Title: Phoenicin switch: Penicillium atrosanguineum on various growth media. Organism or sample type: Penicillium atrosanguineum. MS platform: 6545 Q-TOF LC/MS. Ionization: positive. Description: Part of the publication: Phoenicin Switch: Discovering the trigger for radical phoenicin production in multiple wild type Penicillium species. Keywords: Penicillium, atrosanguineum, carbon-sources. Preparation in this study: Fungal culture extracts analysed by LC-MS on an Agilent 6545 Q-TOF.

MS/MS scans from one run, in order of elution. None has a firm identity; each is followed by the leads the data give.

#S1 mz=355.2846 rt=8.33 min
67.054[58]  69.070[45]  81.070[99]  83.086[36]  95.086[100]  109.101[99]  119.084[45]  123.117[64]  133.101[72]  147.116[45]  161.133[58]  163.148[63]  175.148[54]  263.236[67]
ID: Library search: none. Formula: undetermined. Fragments with one fitting formula: 163.148 C12H19+, 133.101 C10H13+, 95.086 C7H11+, 81.070 C6H9+, 69.070 C5H9+, 67.054 C5H7+.

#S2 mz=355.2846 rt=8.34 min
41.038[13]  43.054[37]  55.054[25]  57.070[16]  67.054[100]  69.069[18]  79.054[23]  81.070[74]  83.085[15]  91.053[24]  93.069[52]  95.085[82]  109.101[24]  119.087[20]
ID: Ion C21H39O4+, likely [M+H]+ of C21H38O4; structure open. Estimated probability 0.95.
Fragment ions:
  41.038 = C3H5+
  43.054 = C3H7+
  55.054 = C4H7+
  57.070 = C4H9+
  67.054 = C5H7+
  79.054 = C6H7+
  81.070 = C6H9+
  83.085 = C6H11+
  91.053 = C7H7+
  93.069 = C7H9+
  95.085 = C7H11+
  109.101 = C8H13+

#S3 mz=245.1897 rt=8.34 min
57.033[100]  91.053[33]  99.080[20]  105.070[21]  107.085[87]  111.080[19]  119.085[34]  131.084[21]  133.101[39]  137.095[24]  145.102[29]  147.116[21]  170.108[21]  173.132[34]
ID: Ion formula probably C17H25O+. Estimated probability 0.70.
Fragment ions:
  57.033 = C3H5O+
  91.053 = C7H7+
  99.080 = C6H11O+
  105.070 = C8H9+
  107.085 = C8H11+
  111.080 = C7H11O+
  119.085 = C9H11+
  133.101 = C10H13+
  137.095 = C9H13O+
  147.116 = C11H15+ (C6H10O lost)
  170.108 = C13H14+•
  173.132 = C13H17+ (C4H8O lost)

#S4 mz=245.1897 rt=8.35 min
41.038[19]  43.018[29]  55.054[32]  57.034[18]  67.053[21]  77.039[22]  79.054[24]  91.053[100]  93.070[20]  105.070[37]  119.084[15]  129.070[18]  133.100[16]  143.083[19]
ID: Ion C17H25O+, likely [M+H]+ of C17H24O; structure open. Estimated probability 0.77.
Fragment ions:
  41.038 = C3H5+
  43.018 = C2H3O+
  55.054 = C4H7+
  57.034 = C3H5O+
  67.053 = C5H7+
  77.039 = C6H5+
  79.054 = C6H7+
  91.053 = C7H7+
  93.070 = C7H9+
  105.070 = C8H9+
  129.070 = C10H9+
  133.100 = C10H13+

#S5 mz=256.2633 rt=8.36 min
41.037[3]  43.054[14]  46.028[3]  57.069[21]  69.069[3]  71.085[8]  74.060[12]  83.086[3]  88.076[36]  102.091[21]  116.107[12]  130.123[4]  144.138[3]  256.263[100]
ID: [M+H]+ of C16H33NO; probably Palmitamide, CCCCCCCCCCCCCCCC(N)=O or a near isomer. Likely class: Fatty Acyls. Estimated probability 0.86.
Candidates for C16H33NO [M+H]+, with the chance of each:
  86% Palmitamide, CCCCCCCCCCCCCCCC(N)=O
  14% none of these
Fragment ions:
  43.054 = C3H7+
  46.028 = CH4NO+
  57.069 = C4H9+
  71.085 = C5H11+
  74.060 = C3H8NO+
  83.086 = C6H11+
  88.076 = C4H10NO+
  102.091 = C5H12NO+
  116.107 = C6H14NO+
  130.123 = C7H16NO+
  144.138 = C8H18NO+
  256.263 = precursor

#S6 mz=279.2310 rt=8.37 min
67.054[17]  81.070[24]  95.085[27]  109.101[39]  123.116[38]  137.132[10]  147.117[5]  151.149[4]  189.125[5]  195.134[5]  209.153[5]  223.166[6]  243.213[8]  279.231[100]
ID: Likely the lipid FA 18:3 (C18H30O2, [M+H]+). Estimated probability 0.79.
Fragment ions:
  67.054 = C5H7+
  81.070 = C6H9+
  95.085 = C7H11+
  109.101 = C8H13+
  123.116 = C9H15+
  137.132 = C10H17+
  147.117 = C11H15+
  151.149 = C11H19+
  209.153 = C13H21O2+ (C5H10 lost)
  279.231 = precursor

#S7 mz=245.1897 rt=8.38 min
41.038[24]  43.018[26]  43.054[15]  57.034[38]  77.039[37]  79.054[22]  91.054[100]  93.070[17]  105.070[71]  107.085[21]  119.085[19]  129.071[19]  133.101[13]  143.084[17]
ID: Ion C17H25O+, likely [M+H]+ of C17H24O; structure open. Estimated probability 0.78.
Fragment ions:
  41.038 = C3H5+
  43.018 = C2H3O+
  43.054 = C3H7+
  57.034 = C3H5O+
  77.039 = C6H5+
  79.054 = C6H7+
  91.054 = C7H7+
  93.070 = C7H9+
  105.070 = C8H9+
  107.085 = C8H11+
  119.085 = C9H11+
  133.101 = C10H13+

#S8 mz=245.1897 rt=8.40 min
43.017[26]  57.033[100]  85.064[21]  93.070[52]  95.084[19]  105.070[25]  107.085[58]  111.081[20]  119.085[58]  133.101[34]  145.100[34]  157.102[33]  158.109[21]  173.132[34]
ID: Ion formula probably C17H25O+. Estimated probability 0.70.
Fragment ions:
  43.017 = C2H3O+
  57.033 = C3H5O+
  85.064 = C5H9O+
  93.070 = C7H9+
  105.070 = C8H9+
  107.085 = C8H11+
  111.081 = C7H11O+
  119.085 = C9H11+
  133.101 = C10H13+
  145.100 = C11H13+
  157.102 = C12H13+ (C5H12O lost)
  158.109 = C12H14+•
  173.132 = C13H17+ (C4H8O lost)

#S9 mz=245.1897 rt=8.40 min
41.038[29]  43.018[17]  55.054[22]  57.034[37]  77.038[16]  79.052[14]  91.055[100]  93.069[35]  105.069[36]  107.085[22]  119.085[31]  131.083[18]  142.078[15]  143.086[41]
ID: Ion C17H25O+, likely [M+H]+ of C17H24O; structure open. Estimated probability 0.77.
Fragment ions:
  43.018 = C2H3O+
  55.054 = C4H7+
  57.034 = C3H5O+
  77.038 = C6H5+
  91.055 = C7H7+
  93.069 = C7H9+
  105.069 = C8H9+
  107.085 = C8H11+
  119.085 = C9H11+
  142.078 = C11H10+•
  143.086 = C11H11+

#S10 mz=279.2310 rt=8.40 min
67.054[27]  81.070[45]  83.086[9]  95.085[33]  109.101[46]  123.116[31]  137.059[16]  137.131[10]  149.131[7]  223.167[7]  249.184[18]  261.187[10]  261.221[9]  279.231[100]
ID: Likely the lipid FA 18:3 (C18H30O2, [M+H]+). Estimated probability 0.79.
Fragment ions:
  67.054 = C5H7+
  81.070 = C6H9+
  83.086 = C6H11+
  95.085 = C7H11+
  109.101 = C8H13+
  123.116 = C9H15+
  137.059 = C8H9O2+
  249.184 = C16H25O2+ (C2H6 lost)
  261.221 = C18H29O+ (H2O lost)
  279.231 = precursor

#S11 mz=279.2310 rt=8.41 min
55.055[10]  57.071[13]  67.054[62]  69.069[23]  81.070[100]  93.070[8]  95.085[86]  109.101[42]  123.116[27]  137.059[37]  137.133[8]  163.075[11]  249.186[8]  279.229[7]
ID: Composition C18H31O2+; not identified further. A better scan would help confirm this. Estimated probability 0.98.
Fragment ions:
  57.071 = C4H9+
  67.054 = C5H7+
  69.069 = C5H9+
  81.070 = C6H9+
  93.070 = C7H9+
  95.085 = C7H11+
  109.101 = C8H13+
  123.116 = C9H15+
  137.059 = C8H9O2+
  279.229 = precursor

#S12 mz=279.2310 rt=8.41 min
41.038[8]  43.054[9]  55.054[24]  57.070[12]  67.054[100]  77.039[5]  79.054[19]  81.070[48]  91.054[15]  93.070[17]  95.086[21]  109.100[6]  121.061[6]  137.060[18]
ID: Ion C18H31O2+, likely [M+H]+ of C18H30O2; structure open. Estimated probability 0.73.
Fragment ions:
  41.038 = C3H5+
  43.054 = C3H7+
  55.054 = C4H7+
  57.070 = C4H9+
  67.054 = C5H7+
  77.039 = C6H5+
  79.054 = C6H7+
  81.070 = C6H9+
  91.054 = C7H7+
  93.070 = C7H9+
  95.086 = C7H11+
  109.100 = C8H13+
  137.060 = C8H9O2+

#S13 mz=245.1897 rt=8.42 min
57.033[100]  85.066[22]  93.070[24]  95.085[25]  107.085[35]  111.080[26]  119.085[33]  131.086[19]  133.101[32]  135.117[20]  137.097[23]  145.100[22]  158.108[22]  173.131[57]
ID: Ion formula probably C17H25O+. Estimated probability 0.70.
Fragment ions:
  57.033 = C3H5O+
  85.066 = C5H9O+
  93.070 = C7H9+
  95.085 = C7H11+
  107.085 = C8H11+
  111.080 = C7H11O+
  119.085 = C9H11+
  131.086 = C10H11+
  133.101 = C10H13+
  135.117 = C10H15+
  137.097 = C9H13O+
  158.108 = C12H14+•

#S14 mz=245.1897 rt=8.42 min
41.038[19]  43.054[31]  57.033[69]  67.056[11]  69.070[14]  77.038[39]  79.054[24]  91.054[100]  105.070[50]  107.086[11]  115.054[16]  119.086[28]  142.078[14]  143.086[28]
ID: Ion C17H25O+, likely [M+H]+ of C17H24O; structure open. Estimated probability 0.77.
Fragment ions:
  41.038 = C3H5+
  43.054 = C3H7+
  57.033 = C3H5O+
  69.070 = C5H9+
  77.038 = C6H5+
  79.054 = C6H7+
  91.054 = C7H7+
  105.070 = C8H9+
  107.086 = C8H11+
  115.054 = C9H7+
  119.086 = C9H11+
  142.078 = C11H10+•
  143.086 = C11H11+

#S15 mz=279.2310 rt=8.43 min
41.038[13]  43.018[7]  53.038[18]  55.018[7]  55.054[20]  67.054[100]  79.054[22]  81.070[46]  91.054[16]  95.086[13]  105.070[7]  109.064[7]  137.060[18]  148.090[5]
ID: Ion C18H31O2+, likely [M+H]+ of C18H30O2; structure open. Likely class: Fatty Acyls. Estimated probability 0.72.
Fragment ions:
  41.038 = C3H5+
  43.018 = C2H3O+
  53.038 = C4H5+
  55.018 = C3H3O+
  55.054 = C4H7+
  67.054 = C5H7+
  79.054 = C6H7+
  81.070 = C6H9+
  91.054 = C7H7+
  95.086 = C7H11+
  105.070 = C8H9+
  109.064 = C7H9O+
  137.060 = C8H9O2+

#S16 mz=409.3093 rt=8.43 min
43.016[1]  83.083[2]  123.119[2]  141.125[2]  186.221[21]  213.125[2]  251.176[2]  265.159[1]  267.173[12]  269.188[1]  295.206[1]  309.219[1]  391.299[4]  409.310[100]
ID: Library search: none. Tentative formulas, best first: C20H45N2O4S+, score 0.15. Precursor loses H2O to 391.299.

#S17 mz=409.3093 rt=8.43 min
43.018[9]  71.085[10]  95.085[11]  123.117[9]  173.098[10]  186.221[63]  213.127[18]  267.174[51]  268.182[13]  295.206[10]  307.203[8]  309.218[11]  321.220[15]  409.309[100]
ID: Ion formula probably C28H41O2+. This spectrum alone may not be enough to confirm it. Estimated probability 0.56.
Fragment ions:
  43.018 = C2H3O+
  71.085 = C5H11+
  95.085 = C7H11+
  123.117 = C9H15+
  213.127 = C15H17O+
  267.174 = C19H23O+
  268.182 = C19H24O+•
  295.206 = C21H27O+
  409.309 = precursor

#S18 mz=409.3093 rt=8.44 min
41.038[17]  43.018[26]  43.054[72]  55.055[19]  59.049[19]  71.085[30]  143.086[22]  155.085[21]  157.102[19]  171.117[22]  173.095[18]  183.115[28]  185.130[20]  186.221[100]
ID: Ion formula probably C28H41O2+. This spectrum alone may not be enough to confirm it. Estimated probability 0.61.
Fragment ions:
  41.038 = C3H5+
  43.018 = C2H3O+
  43.054 = C3H7+
  55.055 = C4H7+
  59.049 = C3H7O+
  71.085 = C5H11+
  143.086 = C11H11+
  155.085 = C12H11+
  157.102 = C12H13+
  171.117 = C13H15+

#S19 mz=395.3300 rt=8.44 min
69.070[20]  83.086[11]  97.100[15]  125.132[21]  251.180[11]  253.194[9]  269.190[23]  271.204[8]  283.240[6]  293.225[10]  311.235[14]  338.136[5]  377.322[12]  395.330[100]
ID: Ion formula probably C28H43O+. Estimated probability 0.59.
Candidates, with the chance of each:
  21% dehydroergosterol, CC(C)C(C)C=CC(C)C1CCC2C3=CC=C4CC(O)CCC4(C)C3=CCC21C as [M+H]+
  6% 5,6-Epoxyergosterol, CC(C)C(C)C=CC(C)C1CCC2C3=CC4OC45CC(O)CCC5(C)C3CCC21C as [M+H-H2O]+
  73% none of these
Fragment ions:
  69.070 = C5H9+
  83.086 = C6H11+
  97.100 = C7H13+
  125.132 = C9H17+
  251.180 = C19H23+
  253.194 = C19H25+
  269.190 = C19H25O+
  293.225 = C22H29+
  395.330 = precursor

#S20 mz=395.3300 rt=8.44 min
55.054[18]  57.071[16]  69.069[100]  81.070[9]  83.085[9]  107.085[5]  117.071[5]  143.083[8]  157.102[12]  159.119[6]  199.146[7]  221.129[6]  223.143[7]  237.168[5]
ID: Ion C28H43O+, likely [M+H]+ of C28H42O; structure open. Estimated probability 0.77.
Candidates, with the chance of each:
  30% CC(C)C(C)C=CC(C)C1CC=C2C3=C(CCC21C)C1(C)CCC(O)CC1=CC3 as [M+H]+
  8% Cc1c2c(cc3c1CCC1(C)C3CCC1C(C)C=CC(C)C(C)C)CC(O)CC2 as [M+H]+
  5% Cerevisterol, CC(C)C(C)C=CC(C)C1CCC2C3=CC(O)C4(O)CC(O)CCC4(C)C3CCC21C as [M+H-2H2O]+
  57% none of these
Fragment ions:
  55.054 = C4H7+
  57.071 = C4H9+
  69.069 = C5H9+
  81.070 = C6H9+
  83.085 = C6H11+
  107.085 = C8H11+
  117.071 = C9H9+

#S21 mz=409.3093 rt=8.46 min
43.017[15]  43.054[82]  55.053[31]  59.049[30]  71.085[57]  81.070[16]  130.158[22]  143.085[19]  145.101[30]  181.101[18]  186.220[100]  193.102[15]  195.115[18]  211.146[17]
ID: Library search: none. Formula: undetermined. Fragments with one fitting formula: 145.101 C11H13+, 143.085 C11H11+, 81.070 C6H9+, 71.085 C5H11+, 59.049 C3H7O+, 43.054 C3H7+, 43.017 C2H3O+.

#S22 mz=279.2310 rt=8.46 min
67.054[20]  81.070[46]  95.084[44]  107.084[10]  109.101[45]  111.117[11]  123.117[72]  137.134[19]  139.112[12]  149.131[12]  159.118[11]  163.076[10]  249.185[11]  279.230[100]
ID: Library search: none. Tentative formulas, best first: C18H31O2+, score 0.79. If C18H31O2+: fragments: 249.185 C16H25O2+, 139.112 C9H15O+, 123.117 C9H15+, 111.117 C8H15+, 109.101 C8H13+, 107.084 C8H11+, 95.084 C7H11+, 81.070 C6H9+, 67.054 C5H7+.

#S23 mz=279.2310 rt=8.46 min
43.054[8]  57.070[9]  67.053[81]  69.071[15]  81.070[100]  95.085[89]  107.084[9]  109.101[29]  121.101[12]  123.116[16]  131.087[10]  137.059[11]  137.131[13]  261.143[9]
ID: Composition C18H31O2+; not identified further. A better scan would help confirm this. Estimated probability 0.98.
Fragment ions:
  43.054 = C3H7+
  57.070 = C4H9+
  81.070 = C6H9+
  95.085 = C7H11+
  107.084 = C8H11+
  109.101 = C8H13+
  121.101 = C9H13+
  123.116 = C9H15+
  137.059 = C8H9O2+

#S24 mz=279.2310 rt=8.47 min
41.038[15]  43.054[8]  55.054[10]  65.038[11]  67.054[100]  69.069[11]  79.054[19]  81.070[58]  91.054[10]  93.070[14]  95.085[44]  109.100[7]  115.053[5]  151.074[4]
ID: Ion C18H31O2+, likely [M+H]+ of C18H30O2; structure open. Estimated probability 0.74.
Fragment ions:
  41.038 = C3H5+
  43.054 = C3H7+
  55.054 = C4H7+
  65.038 = C5H5+
  67.054 = C5H7+
  69.069 = C5H9+
  79.054 = C6H7+
  81.070 = C6H9+
  91.054 = C7H7+
  93.070 = C7H9+
  95.085 = C7H11+
  109.100 = C8H13+
  151.074 = C9H11O2+

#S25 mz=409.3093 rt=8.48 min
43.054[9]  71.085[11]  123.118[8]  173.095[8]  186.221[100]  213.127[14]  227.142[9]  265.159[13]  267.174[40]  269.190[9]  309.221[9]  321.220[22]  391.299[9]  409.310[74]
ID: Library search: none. Formula: undetermined. Fragments with one fitting formula: 71.085 C5H11+, 43.054 C3H7+.

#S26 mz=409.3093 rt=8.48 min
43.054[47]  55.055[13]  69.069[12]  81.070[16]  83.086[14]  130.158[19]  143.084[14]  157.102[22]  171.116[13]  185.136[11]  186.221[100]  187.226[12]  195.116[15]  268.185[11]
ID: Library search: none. Tentative formulas, best first: C20H45N2O4S+, score 0.14. Fragments with one fitting formula: 171.116 C13H15+, 130.158 C8H20N+, 83.086 C6H11+, 43.054 C3H7+.

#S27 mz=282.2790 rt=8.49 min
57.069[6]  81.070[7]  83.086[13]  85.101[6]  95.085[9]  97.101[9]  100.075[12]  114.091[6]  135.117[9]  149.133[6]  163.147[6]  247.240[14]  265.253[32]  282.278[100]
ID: A weak lead: FA 18:1 amide, C18H35NO, [M+H]+. Estimated probability 0.60.
Fragment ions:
  81.070 = C6H9+
  83.086 = C6H11+
  85.101 = C6H13+
  95.085 = C7H11+
  97.101 = C7H13+
  100.075 = C5H10NO+
  114.091 = C6H12NO+
  135.117 = C10H15+
  149.133 = C11H17+
  265.253 = C18H33O+ (NH3 lost)
  282.278 = precursor

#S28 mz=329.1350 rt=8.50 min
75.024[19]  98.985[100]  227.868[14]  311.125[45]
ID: Ion C17H22NaO5+, likely [M+Na]+ of C17H22O5; structure open. Another ion of the same compound would help confirm this. Estimated probability 0.86.
Fragment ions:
  311.125 = C17H20NaO4+ (H2O lost)

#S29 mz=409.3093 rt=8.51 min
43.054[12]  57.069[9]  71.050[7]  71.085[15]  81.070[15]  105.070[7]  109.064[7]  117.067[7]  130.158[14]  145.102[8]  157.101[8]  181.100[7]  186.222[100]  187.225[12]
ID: Ion formula probably C28H41O2+. This spectrum alone may not be enough to confirm it. Some main peaks are unassigned, so the spectrum may be mixed.
